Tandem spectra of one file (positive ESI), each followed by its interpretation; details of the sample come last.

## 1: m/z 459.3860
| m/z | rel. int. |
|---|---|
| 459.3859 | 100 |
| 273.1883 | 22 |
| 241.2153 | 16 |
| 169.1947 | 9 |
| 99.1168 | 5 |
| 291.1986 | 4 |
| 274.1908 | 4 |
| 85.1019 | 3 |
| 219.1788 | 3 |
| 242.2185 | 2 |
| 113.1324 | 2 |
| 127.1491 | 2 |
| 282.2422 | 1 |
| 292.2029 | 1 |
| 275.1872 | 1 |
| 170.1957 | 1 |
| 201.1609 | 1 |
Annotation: C27H55O3S+; most likely C27H54O3S as [M+H]+. No structure assigned. Eluted at 9.0 min.
Peaks: 85.1019: C6H13+; 99.1168: C7H15+; 113.1324: C8H17+; 127.1491: C9H19+; 169.1947: C12H25+; 219.1788: C12H27OS+; 241.2153: C15H29O2+; 273.1883: C15H29O2S+; 291.1986: C15H31O3S+; 459.3859: precursor
Chance of each structure for C27H54O3S [M+H]+: 0.13 CCCCCCCCCCCCOC(=O)CCS(=O)CCCCCCCCCCCC (in silico); 0.87 other

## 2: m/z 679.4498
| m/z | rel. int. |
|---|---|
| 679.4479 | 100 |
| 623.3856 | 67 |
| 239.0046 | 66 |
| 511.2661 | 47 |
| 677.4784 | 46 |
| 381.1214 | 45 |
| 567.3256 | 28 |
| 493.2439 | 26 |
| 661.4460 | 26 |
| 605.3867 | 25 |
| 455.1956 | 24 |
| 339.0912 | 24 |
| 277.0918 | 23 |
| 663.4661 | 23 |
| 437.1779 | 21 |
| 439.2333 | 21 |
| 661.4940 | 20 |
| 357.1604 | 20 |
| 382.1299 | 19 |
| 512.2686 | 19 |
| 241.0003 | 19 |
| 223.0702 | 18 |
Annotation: Ion formula probably C42H64O5P+. A better scan would help confirm this. Eluted at 9.0 min.

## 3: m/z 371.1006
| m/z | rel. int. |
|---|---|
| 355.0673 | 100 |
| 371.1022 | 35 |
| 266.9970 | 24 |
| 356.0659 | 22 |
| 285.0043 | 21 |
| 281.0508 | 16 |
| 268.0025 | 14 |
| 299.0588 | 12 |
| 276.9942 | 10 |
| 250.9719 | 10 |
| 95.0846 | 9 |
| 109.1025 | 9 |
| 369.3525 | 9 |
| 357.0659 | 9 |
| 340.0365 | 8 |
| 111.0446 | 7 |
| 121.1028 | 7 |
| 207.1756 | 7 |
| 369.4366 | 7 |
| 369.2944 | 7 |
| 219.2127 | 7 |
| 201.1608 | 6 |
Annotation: No confident formula. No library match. Eluted at 9.0 min.

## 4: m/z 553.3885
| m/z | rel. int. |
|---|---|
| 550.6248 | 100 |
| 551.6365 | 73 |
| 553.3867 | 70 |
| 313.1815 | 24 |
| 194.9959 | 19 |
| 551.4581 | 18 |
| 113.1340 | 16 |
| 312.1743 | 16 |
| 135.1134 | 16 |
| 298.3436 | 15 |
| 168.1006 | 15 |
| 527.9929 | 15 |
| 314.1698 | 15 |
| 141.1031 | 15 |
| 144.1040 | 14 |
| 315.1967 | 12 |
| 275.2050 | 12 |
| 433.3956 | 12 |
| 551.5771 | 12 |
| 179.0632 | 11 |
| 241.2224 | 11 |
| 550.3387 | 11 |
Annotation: Ion formula probably C33H54NaO5+. A better scan would help confirm this. Some main peaks are unassigned, so the spectrum may be mixed. Eluted at 9.1 min.

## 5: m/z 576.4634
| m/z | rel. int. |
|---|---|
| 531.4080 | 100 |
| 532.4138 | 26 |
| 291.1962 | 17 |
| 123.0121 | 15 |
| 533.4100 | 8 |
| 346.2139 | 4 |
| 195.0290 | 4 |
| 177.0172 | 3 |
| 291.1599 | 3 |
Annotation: Ion formula probably C32H66NO5S+. A better scan would help confirm this. Eluted at 9.1 min.
Peaks: 123.0121: C3H7O3S+; 291.1962: C18H27O3+; 531.4080: C30H59O5S+

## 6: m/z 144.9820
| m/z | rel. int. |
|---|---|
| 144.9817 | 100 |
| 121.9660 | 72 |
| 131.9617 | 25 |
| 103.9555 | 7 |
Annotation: Reads as inorganic or metal-containing ion. Eluted at 9.3 min.

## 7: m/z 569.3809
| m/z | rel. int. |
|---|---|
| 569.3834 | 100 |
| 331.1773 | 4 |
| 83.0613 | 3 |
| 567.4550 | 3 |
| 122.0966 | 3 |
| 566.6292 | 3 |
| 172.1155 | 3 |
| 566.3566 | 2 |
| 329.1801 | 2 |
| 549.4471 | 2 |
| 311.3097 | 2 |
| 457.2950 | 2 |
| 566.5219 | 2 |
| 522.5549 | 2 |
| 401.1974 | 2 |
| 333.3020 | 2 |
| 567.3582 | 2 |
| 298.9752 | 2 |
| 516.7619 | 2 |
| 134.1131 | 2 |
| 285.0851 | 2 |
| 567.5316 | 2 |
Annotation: Ion formula probably C30H58NaO6S+. Another ion of the same compound would help confirm this. Eluted at 9.3 min.

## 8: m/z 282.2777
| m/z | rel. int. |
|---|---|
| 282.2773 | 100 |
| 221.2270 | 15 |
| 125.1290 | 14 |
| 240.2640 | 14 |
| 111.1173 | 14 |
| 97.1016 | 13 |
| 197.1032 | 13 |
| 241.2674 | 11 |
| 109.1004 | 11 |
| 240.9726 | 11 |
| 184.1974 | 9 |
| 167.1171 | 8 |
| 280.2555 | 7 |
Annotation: Composition C18H36NO+; not identified further. A better scan would help confirm this. Eluted at 9.3 min.

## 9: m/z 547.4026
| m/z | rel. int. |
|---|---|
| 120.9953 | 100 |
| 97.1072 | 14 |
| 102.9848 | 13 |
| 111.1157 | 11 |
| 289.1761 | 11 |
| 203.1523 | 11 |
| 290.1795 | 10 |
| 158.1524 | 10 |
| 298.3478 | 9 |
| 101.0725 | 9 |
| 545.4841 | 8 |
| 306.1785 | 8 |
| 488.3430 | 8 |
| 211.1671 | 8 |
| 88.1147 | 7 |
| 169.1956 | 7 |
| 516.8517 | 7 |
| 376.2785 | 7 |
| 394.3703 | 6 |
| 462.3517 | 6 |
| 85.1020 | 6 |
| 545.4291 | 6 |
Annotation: Ion formula probably C30H59O6S+. A better scan would help confirm this. Eluted at 9.3 min.
Peaks: 85.1020: C6H13+; 102.9848: C3H3O2S+; 111.1157: C8H15+; 120.9953: C3H5O3S+; 169.1956: C12H25+
Chance of each structure for C30H58O6S [M+H]+: 0.33 Propanoic acid, 3,3'-sulfonylbis-, didodecyl ester, CCCCCCCCCCCCOC(=O)CCS(=O)(=O)CCC(=O)OCCCCCCCCCCCC; 0.67 other

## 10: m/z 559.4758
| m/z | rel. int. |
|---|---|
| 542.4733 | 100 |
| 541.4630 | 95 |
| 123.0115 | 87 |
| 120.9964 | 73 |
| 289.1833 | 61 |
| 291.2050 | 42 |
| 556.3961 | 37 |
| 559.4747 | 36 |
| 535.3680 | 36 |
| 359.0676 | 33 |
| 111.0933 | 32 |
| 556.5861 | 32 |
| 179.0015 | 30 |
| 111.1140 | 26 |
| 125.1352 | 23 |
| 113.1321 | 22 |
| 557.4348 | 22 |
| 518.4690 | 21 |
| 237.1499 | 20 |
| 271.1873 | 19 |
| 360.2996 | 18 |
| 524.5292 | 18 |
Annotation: Ion formula probably C36H63O4+. A better scan would help confirm this. Some main peaks are unassigned, so the spectrum may be mixed. Eluted at 9.4 min.

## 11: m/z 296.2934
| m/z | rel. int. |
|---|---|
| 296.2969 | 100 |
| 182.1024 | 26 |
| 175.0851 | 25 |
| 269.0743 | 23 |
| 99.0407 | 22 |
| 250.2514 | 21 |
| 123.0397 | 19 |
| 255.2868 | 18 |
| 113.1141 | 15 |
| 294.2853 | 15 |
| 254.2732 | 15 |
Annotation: Ion formula probably C19H38NO+. A better scan would help confirm this. Some main peaks are unassigned, so the spectrum may be mixed. Eluted at 9.4 min.

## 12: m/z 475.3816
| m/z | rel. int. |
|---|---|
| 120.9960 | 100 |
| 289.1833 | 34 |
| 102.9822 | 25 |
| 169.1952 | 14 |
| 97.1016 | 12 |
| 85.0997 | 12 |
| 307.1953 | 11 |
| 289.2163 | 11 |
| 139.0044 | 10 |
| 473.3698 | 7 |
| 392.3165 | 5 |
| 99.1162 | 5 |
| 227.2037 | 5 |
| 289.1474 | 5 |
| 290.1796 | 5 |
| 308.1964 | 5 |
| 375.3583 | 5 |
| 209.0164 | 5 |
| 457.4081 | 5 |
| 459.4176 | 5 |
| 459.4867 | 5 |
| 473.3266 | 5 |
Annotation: No confident formula. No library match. Eluted at 9.4 min.

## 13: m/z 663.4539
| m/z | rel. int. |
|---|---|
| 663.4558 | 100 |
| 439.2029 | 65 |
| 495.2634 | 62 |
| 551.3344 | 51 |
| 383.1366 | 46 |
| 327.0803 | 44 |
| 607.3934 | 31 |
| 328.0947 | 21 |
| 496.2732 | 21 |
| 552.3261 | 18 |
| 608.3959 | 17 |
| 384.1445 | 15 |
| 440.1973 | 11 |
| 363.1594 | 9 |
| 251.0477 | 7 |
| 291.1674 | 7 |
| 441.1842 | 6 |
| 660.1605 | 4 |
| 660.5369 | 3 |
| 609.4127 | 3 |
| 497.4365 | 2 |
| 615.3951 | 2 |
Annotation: [M+H]+ of C42H63O4P, probably Tris(2,4-di-tert-butylphenyl)phosphate, CC(C)(C)c1ccc(OP(=O)(Oc2ccc(C(C)(C)C)cc2C(C)(C)C)Oc2ccc(C(C)(C)C)cc2C(C)(C)C)c(C(C)(C)C)c1. Eluted at 9.8 min.

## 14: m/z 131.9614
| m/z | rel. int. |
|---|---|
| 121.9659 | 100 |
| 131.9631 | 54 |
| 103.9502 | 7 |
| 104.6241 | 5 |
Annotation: Reads as inorganic or metal-containing ion. A better scan would help confirm this. Eluted at 9.8 min.

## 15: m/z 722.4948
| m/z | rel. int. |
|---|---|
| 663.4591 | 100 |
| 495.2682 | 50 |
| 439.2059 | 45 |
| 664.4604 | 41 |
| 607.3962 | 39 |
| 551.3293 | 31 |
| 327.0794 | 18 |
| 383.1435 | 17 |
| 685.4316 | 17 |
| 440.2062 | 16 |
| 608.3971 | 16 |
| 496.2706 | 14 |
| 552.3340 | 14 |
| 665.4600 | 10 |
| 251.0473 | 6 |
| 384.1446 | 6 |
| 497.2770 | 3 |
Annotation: Ion formula probably C44H69NO5P+. Eluted at 9.8 min.
Peaks: 439.2059: C26H32O4P+; 495.2682: C30H40O4P+; 551.3293: C34H48O4P+; 665.4600: C41H64NO4P+•

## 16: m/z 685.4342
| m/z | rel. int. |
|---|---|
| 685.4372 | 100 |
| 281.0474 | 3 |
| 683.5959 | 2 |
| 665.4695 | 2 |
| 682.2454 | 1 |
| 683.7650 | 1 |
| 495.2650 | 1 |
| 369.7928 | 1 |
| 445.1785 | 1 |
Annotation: Ion formula probably C42H63NaO4P+. Another ion of the same compound would help confirm this. Eluted at 9.9 min.

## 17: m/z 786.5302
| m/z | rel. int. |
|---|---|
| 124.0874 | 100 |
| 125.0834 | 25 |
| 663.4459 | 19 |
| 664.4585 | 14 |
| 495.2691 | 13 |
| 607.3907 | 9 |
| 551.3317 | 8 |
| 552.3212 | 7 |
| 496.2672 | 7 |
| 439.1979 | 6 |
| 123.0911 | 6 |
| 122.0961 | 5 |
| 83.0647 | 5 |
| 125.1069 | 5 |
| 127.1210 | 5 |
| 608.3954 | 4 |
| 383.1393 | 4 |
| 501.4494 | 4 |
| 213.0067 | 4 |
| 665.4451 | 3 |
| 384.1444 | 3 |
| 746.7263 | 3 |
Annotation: No confident formula. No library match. Eluted at 9.9 min.

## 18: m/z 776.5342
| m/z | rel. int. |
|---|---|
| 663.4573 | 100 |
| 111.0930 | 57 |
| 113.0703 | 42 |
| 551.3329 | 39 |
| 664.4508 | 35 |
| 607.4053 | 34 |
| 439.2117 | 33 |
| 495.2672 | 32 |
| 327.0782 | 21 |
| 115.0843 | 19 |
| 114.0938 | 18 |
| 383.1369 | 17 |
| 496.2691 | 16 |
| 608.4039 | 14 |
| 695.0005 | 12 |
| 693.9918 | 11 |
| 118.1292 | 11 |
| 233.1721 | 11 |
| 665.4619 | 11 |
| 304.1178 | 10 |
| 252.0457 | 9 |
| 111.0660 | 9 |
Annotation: No confident formula. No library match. Eluted at 9.9 min.

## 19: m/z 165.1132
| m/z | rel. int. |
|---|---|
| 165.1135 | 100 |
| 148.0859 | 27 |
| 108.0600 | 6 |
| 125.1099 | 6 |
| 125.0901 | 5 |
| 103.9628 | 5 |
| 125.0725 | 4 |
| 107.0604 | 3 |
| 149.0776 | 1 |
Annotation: C8H13N4+; most likely C8H12N4 as [M+H]+. No structure assigned. Eluted at 10.0 min.
Peaks: 107.0604: C6H7N2+; 148.0859: C8H10N3+; 165.1135: precursor
Chance of each structure for C8H12N4 [M+H]+: 0.22 1-pyrimidin-2-ylpyrrolidin-3-amine, NC1CCN(c2ncccn2)C1; 0.78 other

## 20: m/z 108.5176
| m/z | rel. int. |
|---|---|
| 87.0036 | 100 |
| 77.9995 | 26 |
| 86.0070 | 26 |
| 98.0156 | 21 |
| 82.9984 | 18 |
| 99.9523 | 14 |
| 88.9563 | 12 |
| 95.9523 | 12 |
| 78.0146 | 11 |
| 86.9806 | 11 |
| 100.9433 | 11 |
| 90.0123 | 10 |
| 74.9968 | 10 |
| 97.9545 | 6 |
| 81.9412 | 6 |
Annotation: Reads as inorganic or metal-containing ion. A better scan would help confirm this. Eluted at 10.0 min.

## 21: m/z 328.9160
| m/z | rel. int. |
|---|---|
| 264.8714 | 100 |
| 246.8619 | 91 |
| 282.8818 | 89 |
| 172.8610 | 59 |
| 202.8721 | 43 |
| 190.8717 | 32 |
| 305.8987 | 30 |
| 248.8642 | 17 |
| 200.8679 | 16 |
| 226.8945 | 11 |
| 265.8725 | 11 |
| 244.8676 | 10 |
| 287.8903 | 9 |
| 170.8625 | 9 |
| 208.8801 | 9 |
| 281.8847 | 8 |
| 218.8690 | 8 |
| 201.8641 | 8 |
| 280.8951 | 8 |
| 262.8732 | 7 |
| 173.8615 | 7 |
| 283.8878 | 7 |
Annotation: Reads as inorganic or metal-containing ion. Eluted at 10.0 min.

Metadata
Organism or sample type: Homo sapiens
MS platform: maXis
Study design: Saliva from children with severe dental caries and caries-free children was profiled by untargeted LC-MS/MS to check whether small-molecule profiles differ with oral health status. The results were compared with biosynthetic gene clusters predicted from oral metagenomes.
Method: C18 reverse phase, ESI positive, maXis
Dentition stage: Primary
Extract: methanol-water (4:1)
Clinical group: severe dental caries
Material: saliva
Title: Children Saliva
Keywords: Saliva Childhood Caries Health
Accession: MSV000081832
